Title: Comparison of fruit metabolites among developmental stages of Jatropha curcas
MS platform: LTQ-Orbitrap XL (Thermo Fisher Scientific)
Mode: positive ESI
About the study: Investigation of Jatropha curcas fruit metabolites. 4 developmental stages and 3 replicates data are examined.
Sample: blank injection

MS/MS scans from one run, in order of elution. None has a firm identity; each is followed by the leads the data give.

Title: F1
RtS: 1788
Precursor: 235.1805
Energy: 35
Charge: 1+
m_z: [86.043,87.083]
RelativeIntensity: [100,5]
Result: Best ion formula, uncertain: C14H23N2O+. This scan alone may not settle the call. Much of the strong signal is not assigned to this ion.

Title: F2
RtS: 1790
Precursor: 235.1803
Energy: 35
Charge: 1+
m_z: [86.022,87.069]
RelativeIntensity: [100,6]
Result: Best ion formula, uncertain: C14H23N2O+. This scan alone may not settle the call. Much of the strong signal is not assigned to this ion.

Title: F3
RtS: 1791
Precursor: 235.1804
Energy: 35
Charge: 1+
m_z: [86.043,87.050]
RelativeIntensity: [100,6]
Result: Best ion formula, uncertain: C14H23N2O+. This scan alone may not settle the call. Much of the strong signal is not assigned to this ion.

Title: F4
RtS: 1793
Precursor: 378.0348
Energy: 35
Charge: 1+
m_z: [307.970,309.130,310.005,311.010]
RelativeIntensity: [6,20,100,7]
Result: Reads as inorganic or metal-containing ion. This scan alone may not settle the call.

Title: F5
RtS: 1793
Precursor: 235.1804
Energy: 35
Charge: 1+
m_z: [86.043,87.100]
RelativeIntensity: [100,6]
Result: Best ion formula, uncertain: C14H23N2O+. This scan alone may not settle the call. Much of the strong signal is not assigned to this ion.

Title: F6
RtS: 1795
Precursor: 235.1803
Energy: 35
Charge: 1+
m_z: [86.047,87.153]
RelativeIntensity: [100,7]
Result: Best ion formula, uncertain: C14H23N2O+. This scan alone may not settle the call.

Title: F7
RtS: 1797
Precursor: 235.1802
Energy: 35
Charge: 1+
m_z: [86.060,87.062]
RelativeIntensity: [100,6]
label: ["C4H8NO+",null]
Result: Best ion formula, uncertain: C14H23N2O+. This scan alone may not settle the call.

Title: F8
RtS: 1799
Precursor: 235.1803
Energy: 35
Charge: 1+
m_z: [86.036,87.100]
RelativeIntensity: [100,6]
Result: Best ion formula, uncertain: C14H23N2O+. Much of the strong signal is not assigned to this ion.
